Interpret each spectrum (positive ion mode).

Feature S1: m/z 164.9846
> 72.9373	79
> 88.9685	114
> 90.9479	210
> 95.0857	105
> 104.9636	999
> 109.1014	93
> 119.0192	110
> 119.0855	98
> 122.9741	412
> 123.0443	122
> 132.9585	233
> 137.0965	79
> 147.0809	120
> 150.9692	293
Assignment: Probably not a sample metabolite as such: iron adduct ion, FeC3H9O4+. Confidence 0.97. RT = 2.9 min

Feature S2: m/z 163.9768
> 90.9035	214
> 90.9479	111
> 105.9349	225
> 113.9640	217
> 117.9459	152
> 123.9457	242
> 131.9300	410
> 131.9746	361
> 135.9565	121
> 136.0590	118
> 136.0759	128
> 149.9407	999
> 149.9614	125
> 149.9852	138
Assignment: Reads as inorganic or metal-containing ion. Confidence 0.80. RT = 2.9 min

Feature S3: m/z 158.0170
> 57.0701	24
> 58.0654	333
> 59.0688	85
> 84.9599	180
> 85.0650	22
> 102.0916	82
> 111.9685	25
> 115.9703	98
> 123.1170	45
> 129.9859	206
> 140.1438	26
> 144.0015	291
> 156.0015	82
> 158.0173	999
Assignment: Probably not a sample metabolite as such: calcium adduct ion, CaC6H11Cl+. Confidence 0.56. RT = 2.9 min

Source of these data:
MS platform: Q Exactive HF
Setting: river, Luxembourg monitoring
Method: LC-HRMS Q Exactive HF, positive mode
Material: river surface water
Extract: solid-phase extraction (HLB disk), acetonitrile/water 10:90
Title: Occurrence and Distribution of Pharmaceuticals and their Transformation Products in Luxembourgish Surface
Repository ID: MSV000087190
